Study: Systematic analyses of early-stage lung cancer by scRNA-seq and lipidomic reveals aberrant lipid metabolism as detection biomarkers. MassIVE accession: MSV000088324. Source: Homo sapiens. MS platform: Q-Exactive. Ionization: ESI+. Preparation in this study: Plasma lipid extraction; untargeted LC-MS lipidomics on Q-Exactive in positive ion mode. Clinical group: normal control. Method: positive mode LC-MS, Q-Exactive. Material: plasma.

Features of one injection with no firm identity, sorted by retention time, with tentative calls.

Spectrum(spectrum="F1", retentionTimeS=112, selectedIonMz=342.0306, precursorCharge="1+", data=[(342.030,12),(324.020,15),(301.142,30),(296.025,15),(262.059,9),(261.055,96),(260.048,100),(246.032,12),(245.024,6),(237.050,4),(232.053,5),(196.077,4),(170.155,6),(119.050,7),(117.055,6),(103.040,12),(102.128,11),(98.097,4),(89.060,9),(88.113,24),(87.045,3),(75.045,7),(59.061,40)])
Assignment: Ion C15H14Cl2NO4+, likely [M+H]+ of C15H13Cl2NO4; structure open. Estimated probability 0.78.
Possible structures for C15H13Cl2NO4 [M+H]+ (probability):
3'-hydroxy-4'-methoxydiclofenac, COc1cc(Cl)c(Nc2ccccc2CC(=O)O)c(Cl)c1O 22%
COc1c(O)cc(Cl)c(Nc2ccccc2CC(=O)O)c1Cl 7%
COc1cc(Cl)c(Nc2ccc(O)cc2CC(=O)O)c(Cl)c1 (in silico) 5%
COc1ccc(Nc2c(Cl)cc(O)cc2Cl)c(CC(=O)O)c1 (in silico) 3%
none of these 63%
Peak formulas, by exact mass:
342.030: C15H14Cl2NO4+ (precursor)
324.020: C15H12Cl2NO3+
296.025: C14H12Cl2NO2+
261.055: C14H12ClNO2+•
260.048: C14H11ClNO2+
246.032: C13H9ClNO2+
232.053: C13H11ClNO+
119.050: C8H7O+
117.055: C5H9O3+
103.040: C4H7O3+
75.045: C3H7O2+

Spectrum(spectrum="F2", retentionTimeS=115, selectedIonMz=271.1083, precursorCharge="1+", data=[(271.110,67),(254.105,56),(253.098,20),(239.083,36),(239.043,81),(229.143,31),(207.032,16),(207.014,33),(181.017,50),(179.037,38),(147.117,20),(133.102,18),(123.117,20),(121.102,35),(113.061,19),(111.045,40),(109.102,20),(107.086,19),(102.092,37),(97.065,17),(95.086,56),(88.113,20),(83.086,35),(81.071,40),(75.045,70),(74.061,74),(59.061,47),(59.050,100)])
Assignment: Precursor loses H2O to 253.098, CH4O to 239.083. Low-mass fragments fit 147.117 C11H15+, 133.102 C10H13+, 123.117 C9H15+, 121.102 C9H13+, 109.102 C8H13+, 107.086 C8H11+, 95.086 C7H11+, 88.113 C5H14N+, 83.086 C6H11+, 81.071 C6H9+, 75.045 C3H7O2+, 74.061 C3H8NO+, 59.061 C2H7N2+, 59.050 C3H7O+.

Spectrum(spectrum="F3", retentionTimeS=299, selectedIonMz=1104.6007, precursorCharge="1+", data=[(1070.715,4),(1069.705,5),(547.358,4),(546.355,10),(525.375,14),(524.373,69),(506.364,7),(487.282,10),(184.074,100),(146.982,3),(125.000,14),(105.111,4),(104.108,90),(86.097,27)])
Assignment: Low-mass fragments fit 104.108 C5H14NO+, 86.097 C5H12N+. Possible markers: 104.108 (choline).

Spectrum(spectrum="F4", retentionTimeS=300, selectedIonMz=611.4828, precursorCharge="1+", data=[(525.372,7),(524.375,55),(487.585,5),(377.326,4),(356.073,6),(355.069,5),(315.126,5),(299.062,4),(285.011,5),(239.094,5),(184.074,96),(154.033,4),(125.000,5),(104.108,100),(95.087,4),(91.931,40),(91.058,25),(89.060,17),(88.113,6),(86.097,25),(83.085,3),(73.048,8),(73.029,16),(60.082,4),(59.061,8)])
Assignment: Low-mass fragments fit 104.108 C5H14NO+, 89.060 C4H9O2+, 88.113 C5H14N+, 86.097 C5H12N+, 73.029 C3H5O2+, 59.061 C2H7N2+. Possible markers: 104.108 (choline), 89.060 (polyethylene glycol unit).

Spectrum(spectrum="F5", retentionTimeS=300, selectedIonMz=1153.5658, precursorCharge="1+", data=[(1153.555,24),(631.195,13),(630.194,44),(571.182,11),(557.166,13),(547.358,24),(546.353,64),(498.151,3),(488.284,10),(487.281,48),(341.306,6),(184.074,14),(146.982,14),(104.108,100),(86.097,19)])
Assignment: Low-mass fragments fit 104.108 C5H14NO+, 86.097 C5H12N+. Possible markers: 104.108 (choline).

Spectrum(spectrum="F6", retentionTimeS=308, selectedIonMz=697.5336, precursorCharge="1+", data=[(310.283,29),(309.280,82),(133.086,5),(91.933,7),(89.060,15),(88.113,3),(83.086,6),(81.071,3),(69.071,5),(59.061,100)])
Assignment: Low-mass fragments fit 89.060 C4H9O2+, 83.086 C6H11+, 69.071 C5H9+, 59.061 C2H7N2+. Possible markers: 89.060 (polyethylene glycol unit). Tentative formulas, best first: C39H73N2O8+ (80% of fragment height); C46H69N2O3+ (83% of fragment height).

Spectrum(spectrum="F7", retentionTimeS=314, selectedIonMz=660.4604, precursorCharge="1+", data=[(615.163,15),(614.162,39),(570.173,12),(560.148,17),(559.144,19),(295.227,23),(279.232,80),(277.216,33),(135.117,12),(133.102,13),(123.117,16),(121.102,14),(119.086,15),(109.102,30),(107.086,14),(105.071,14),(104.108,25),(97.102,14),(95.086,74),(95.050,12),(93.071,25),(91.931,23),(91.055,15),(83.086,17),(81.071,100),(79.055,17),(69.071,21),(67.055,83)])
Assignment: Low-mass fragments fit 135.117 C10H15+, 133.102 C10H13+, 123.117 C9H15+, 121.102 C9H13+, 119.086 C9H11+, 109.102 C8H13+, 107.086 C8H11+, 105.071 C8H9+, 104.108 C5H14NO+, 97.102 C7H13+, 95.086 C7H11+, 93.071 C7H9+, 91.055 C7H7+, 83.086 C6H11+, 81.071 C6H9+, 79.055 C6H7+, 69.071 C5H9+, 67.055 C5H7+. Possible markers: 104.108 (choline), 91.055 (benzyl or tropylium). Tentative formulas, best first: C35H67NO8P+ (79% of fragment height).

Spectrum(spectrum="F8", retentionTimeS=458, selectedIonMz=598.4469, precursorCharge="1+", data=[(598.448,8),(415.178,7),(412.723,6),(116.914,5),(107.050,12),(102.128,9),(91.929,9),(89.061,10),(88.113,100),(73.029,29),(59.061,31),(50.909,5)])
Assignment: Low-mass fragments fit 102.128 C6H16N+, 89.061 C4H9O2+, 88.113 C5H14N+, 73.029 C3H5O2+, 59.061 C2H7N2+.

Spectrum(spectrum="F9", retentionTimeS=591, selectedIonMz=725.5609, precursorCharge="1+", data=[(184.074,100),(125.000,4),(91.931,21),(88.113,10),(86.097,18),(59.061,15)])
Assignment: Probably SM 36:4;O2, C41H77N2O6P, as [M+H]+. Estimated probability 0.87.
Peak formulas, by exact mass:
88.113: C5H14N+
86.097: C5H12N+
59.061: C2H7N2+

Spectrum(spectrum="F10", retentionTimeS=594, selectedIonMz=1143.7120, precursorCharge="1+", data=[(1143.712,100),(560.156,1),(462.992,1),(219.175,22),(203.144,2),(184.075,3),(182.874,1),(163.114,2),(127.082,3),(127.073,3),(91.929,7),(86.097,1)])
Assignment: Low-mass fragments fit 163.114 C11H15O+, 86.097 C5H12N+.

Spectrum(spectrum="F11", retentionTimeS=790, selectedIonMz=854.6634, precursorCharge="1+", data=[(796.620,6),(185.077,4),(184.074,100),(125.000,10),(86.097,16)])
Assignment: Ion formula probably C49H93NO8P+. Estimated probability 0.85.
Peak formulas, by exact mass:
125.000: C2H6O4P+
86.097: C5H12N+

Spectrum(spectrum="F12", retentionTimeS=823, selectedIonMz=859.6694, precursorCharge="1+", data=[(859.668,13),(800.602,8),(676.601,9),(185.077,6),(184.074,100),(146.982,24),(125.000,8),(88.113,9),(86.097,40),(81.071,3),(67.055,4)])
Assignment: Probably SM 46:7;O2, C51H91N2O6P, as [M+H]+. Estimated probability 0.74.
Peak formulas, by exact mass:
859.668: C51H92N2O6P+ (precursor)
800.602: C48H83NO6P+
88.113: C5H14N+
86.097: C5H12N+

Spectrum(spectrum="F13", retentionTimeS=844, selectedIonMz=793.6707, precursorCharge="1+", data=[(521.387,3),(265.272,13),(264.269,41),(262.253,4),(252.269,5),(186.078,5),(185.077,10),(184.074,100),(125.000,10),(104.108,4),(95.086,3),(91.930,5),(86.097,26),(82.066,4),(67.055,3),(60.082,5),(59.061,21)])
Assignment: Low-mass fragments fit 86.097 C5H12N+, 59.061 C2H7N2+.

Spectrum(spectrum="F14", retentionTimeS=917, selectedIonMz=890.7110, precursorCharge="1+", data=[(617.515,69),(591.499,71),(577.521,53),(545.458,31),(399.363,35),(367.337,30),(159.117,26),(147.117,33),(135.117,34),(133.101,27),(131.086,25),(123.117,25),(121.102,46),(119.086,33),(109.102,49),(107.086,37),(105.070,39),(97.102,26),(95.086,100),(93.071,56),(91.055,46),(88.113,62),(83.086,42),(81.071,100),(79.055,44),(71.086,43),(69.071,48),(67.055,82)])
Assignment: Low-mass fragments fit 135.117 C10H15+, 133.101 C10H13+, 123.117 C9H15+, 121.102 C9H13+, 119.086 C9H11+, 109.102 C8H13+, 107.086 C8H11+, 105.070 C8H9+, 97.102 C7H13+, 95.086 C7H11+, 93.071 C7H9+, 91.055 C7H7+, 88.113 C5H14N+, 83.086 C6H11+, 81.071 C6H9+, 79.055 C6H7+, 71.086 C5H11+, 69.071 C5H9+, 67.055 C5H7+. Possible markers: 91.055 (benzyl or tropylium).

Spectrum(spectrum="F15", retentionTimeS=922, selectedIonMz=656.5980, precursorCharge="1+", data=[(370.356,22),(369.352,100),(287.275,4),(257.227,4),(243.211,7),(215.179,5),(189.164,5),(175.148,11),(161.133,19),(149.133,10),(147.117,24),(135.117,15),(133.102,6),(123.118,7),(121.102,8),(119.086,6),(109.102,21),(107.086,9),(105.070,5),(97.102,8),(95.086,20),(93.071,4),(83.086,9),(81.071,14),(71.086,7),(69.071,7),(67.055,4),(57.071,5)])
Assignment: Tentative formulas, best first: C43H78NO3+ (94% of fragment height). Under C43H78NO3+: fragment formulas: 369.352 C27H45+, 243.211 C18H27+, 215.179 C16H23+, 189.164 C14H21+, 175.148 C13H19+, 161.133 C12H17+, 149.133 C11H17+, 147.117 C11H15+, 135.117 C10H15+, 133.102 C10H13+, 123.118 C9H15+, 121.102 C9H13+, 119.086 C9H11+, 109.102 C8H13+, 107.086 C8H11+, 105.070 C8H9+, 97.102 C7H13+, 95.086 C7H11+, 93.071 C7H9+, 83.086 C6H11+, 81.071 C6H9+, 71.086 C5H11+, 69.071 C5H9+, 67.055 C5H7+, 57.071 C4H9+.
